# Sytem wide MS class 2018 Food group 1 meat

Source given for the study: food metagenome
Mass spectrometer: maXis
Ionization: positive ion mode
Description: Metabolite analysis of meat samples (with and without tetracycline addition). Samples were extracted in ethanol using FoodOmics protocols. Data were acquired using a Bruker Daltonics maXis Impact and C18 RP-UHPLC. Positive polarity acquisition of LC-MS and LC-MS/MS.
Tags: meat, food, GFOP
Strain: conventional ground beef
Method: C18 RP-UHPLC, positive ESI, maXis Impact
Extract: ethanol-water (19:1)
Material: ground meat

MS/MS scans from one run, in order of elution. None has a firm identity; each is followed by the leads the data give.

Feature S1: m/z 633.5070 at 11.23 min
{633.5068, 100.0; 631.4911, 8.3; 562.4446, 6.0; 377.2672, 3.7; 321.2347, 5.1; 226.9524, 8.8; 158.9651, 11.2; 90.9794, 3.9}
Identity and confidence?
Likely inorganic or metal-containing ion. (p = 0.80)

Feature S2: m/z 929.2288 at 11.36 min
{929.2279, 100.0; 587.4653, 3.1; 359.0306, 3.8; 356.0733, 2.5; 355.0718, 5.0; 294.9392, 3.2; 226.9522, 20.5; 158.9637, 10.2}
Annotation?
Likely siloxane background ion. This scan alone may not settle the call. (p = 0.93)

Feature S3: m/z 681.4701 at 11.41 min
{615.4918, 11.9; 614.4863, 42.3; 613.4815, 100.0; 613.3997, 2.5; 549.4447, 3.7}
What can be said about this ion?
Tentative formulas, best first: C46H65O2S+ 0.46.

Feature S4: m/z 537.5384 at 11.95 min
{537.5369, 2.3 = precursor; 300.3088, 3.8; 299.3081, 23.2; 283.2827, 19.7; 282.2803, 100.0 = C18H36NO+; 281.2959, 12.3 = C18H37N2+}
What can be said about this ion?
C34H69N2O2+; most likely C34H68N2O2 as [M+H]+. No structure assigned. This scan alone may not settle the call. (p = 0.72).
Structure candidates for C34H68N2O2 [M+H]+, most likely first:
- 46% N-[2-(hexadecanoylamino)ethyl]hexadecanamide, CCCCCCCCCCCCCCCC(=O)NCCNC(=O)CCCCCCCCCCCCCCC
- 54% none of these

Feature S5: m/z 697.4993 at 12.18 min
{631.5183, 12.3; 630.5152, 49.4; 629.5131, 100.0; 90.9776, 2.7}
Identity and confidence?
Likely inorganic or metal-containing ion. (p = 0.80)

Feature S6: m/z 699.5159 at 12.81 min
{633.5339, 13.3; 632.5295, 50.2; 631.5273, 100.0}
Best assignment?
Likely inorganic or metal-containing ion. (p = 0.80)

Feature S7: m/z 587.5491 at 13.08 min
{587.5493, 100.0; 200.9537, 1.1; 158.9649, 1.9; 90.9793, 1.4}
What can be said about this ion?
Likely inorganic or metal-containing ion. This scan alone may not settle the call. (p = 0.78)

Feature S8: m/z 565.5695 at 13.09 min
{565.5693, 9.0 = precursor; 328.3408, 8.5; 327.3392, 28.4; 311.3130, 18.8; 310.3114, 79.7 = C20H40NO+; 309.3250, 15.9; 300.3114, 7.8; 299.3102, 14.8; 283.2823, 25.6; 282.2795, 100.0 = C18H36NO+; 281.2966, 16.6 = C18H37N2+; 226.9499, 15.0; 158.9647, 16.3; 90.9780, 8.3}
Which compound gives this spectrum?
Likely N-[2-(hexadecanoylamino)ethyl]octadecanamide, CCCCCCCCCCCCCCCCCC(=O)NCCNC(=O)CCCCCCCCCCCCCCC or a close isomer (C36H72N2O2, [M+H]+). This scan alone may not settle the call. (p = 0.70).
Structure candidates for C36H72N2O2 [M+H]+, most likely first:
- 70% N-[2-(hexadecanoylamino)ethyl]octadecanamide, CCCCCCCCCCCCCCCCCC(=O)NCCNC(=O)CCCCCCCCCCCCCCC
- 30% none of these

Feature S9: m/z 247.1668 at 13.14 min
{189.1134, 4.0; 165.1137, 11.2 = C8H13N4+; 149.0888, 2.3; 148.0873, 27.3 = C8H10N3+; 125.0895, 6.5; 124.0868, 100.0 = C6H10N3+; 107.0606, 9.3 = C6H7N2+; 83.0594, 3.0}
Identity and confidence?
Ion formula probably C12H19N6+. (p = 0.74)

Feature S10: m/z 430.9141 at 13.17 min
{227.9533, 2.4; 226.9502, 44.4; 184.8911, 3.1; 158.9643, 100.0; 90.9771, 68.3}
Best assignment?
Probably not a sample metabolite as such: salt cluster ion, C6H6O12Na7+. (p = 0.84)

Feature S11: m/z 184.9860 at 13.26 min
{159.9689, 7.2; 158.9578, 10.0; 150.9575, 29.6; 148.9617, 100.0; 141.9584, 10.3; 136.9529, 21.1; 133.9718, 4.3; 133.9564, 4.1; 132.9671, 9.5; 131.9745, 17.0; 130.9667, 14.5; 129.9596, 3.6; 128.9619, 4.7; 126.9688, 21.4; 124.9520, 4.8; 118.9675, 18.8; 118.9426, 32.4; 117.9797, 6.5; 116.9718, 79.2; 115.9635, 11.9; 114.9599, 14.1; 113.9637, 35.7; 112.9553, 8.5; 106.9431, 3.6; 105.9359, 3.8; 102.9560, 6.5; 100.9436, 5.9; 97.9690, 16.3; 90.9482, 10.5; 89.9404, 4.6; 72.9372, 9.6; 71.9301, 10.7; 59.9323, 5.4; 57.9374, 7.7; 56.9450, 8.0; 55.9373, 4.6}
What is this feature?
Likely inorganic or metal-containing ion. (p = 0.80)

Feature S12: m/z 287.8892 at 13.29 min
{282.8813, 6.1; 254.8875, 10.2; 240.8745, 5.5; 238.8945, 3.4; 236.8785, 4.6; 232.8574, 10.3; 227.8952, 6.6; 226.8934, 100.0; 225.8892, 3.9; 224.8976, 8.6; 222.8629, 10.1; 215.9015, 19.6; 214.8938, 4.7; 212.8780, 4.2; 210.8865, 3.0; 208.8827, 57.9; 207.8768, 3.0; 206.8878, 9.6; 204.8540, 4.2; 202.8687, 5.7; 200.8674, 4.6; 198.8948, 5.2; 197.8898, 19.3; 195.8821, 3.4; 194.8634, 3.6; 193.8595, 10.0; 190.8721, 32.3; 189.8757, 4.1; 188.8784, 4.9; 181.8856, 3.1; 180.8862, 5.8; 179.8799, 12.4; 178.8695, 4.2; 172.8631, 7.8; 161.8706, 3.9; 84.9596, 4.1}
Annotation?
Likely inorganic or metal-containing ion. (p = 0.80)

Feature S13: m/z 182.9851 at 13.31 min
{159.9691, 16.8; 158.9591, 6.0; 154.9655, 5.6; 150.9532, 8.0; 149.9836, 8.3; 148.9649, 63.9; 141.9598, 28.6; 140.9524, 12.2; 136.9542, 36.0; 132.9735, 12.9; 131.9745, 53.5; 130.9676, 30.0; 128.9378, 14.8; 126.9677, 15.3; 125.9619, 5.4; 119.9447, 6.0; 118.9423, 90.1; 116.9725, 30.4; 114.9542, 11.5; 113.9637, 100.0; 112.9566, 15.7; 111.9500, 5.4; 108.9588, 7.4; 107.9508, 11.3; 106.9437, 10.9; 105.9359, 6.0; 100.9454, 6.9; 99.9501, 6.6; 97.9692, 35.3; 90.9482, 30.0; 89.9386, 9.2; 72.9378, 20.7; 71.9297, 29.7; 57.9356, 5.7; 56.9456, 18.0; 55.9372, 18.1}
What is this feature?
Likely inorganic or metal-containing ion. (p = 0.80)
